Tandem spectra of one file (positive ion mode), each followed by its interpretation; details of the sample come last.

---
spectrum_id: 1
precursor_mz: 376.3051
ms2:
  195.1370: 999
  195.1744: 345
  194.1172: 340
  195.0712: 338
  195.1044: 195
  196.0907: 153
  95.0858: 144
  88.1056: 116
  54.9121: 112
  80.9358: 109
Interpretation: Tentative formulas, best first: C20H42NO5+ 0.55. Assuming C20H42NO5+: assigned ions: 195.1744 C13H23O+, 195.1370 C12H19O2+, 194.1172 C11H16NO2+, 95.0858 C7H11+.

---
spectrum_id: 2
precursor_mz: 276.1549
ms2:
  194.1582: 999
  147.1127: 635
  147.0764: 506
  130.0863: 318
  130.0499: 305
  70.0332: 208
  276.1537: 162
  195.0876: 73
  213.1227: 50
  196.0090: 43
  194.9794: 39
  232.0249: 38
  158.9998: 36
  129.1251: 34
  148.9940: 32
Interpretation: Losses from the precursor: C5H7NO3 to 147.1127. Fragments with one fitting formula: 147.1127 C6H15N2O2+, 147.0764 C5H11N2O3+, 130.0863 C6H12NO2+, 130.0499 C5H8NO3+.

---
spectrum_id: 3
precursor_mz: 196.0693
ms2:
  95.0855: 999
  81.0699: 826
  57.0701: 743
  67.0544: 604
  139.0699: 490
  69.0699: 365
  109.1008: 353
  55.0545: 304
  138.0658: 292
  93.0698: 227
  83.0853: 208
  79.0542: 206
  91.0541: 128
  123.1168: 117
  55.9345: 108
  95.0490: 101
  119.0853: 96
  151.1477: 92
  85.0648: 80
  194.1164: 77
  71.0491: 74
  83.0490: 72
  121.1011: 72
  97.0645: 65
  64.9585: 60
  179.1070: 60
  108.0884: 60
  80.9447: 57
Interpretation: Fragments with one fitting formula: 138.0658 C6H8N3O+, 71.0491 C4H7O+.

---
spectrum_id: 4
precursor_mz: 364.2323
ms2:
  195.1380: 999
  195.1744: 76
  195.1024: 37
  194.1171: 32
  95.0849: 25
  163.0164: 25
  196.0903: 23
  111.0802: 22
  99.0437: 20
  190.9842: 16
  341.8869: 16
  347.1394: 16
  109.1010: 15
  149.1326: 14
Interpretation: Tentative formulas, best first: C17H34NO7+ 0.88. Assuming C17H34NO7+: assigned ions: 195.1744 C13H23O+, 195.1380 C12H19O2+.

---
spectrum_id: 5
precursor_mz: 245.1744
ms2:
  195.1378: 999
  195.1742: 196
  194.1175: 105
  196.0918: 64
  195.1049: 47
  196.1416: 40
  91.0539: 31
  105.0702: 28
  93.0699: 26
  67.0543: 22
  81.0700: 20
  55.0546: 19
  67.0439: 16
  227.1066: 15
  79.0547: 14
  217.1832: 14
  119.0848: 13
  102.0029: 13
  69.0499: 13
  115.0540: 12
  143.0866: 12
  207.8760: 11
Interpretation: Ion formula probably C13H25O4+. Confidence 0.63.
Annotated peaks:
195.1378: C12H19O2+ (CH6O2 lost)
Ranked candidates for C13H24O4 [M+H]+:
12-methoxy-12-oxododecanoic acid, COC(=O)CCCCCCCCCCC(=O)O 0.19
Brassylic acid, O=C(O)CCCCCCCCCCCC(=O)O 0.09
none of these 0.72

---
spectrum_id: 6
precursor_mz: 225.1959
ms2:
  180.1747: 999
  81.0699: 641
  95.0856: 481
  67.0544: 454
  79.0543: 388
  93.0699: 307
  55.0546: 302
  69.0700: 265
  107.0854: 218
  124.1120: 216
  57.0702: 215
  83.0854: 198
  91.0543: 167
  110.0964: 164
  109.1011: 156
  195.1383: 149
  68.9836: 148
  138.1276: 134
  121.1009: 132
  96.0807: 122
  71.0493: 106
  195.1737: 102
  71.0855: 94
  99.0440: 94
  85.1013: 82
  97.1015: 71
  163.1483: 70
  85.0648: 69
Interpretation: Likely formula C13H24N2O ([M+H]+, ion C13H25N2O+). Confidence 0.76.
Annotated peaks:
55.0546: C4H7+
57.0702: C4H9+
67.0544: C5H7+
69.0700: C5H9+
71.0493: C4H7O+
71.0855: C5H11+
79.0543: C6H7+
81.0699: C6H9+
83.0854: C6H11+
85.0648: C5H9O+
85.1013: C6H13+
91.0543: C7H7+
93.0699: C7H9+
95.0856: C7H11+
96.0807: C6H10N+
97.1015: C7H13+
107.0854: C8H11+
109.1011: C8H13+
110.0964: C7H12N+
121.1009: C9H13+
124.1120: C8H14N+
138.1276: C9H16N+ (C4H9NO lost)
163.1483: C12H19+ (CH6N2O lost)
180.1747: C12H22N+ (CH3NO lost)

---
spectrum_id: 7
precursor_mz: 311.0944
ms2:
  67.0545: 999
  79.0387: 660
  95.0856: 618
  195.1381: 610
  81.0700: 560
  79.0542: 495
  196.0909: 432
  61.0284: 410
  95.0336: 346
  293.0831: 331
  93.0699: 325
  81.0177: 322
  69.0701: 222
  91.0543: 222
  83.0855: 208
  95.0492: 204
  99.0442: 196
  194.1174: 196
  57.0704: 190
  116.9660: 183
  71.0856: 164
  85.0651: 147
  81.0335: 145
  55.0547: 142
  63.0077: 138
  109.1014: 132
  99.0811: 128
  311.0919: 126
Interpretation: Ion formula probably C15H19O5S+. Confidence 0.79.
Annotated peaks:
55.0547: C4H7+
57.0704: C4H9+
61.0284: C2H5O2+
63.0077: CH3O3+
67.0545: C5H7+
69.0701: C5H9+
71.0856: C5H11+
79.0387: C2H7O3+
79.0542: C6H7+
81.0177: CH5O4+
81.0335: C5H5O+
81.0700: C6H9+
83.0855: C6H11+
85.0651: C5H9O+
91.0543: C7H7+
93.0699: C7H9+
95.0336: C2H7O4+
95.0492: C6H7O+
95.0856: C7H11+
99.0442: C5H7O2+
99.0811: C6H11O+
109.1014: C8H13+
195.1381: C12H19O2+
196.0909: C11H16OS+•
293.0831: C15H17O4S+ (H2O lost)
311.0919: precursor

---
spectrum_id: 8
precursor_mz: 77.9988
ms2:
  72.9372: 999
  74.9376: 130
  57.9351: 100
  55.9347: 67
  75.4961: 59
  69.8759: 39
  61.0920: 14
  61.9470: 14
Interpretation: Likely inorganic or metal-containing ion. Confidence 0.80.
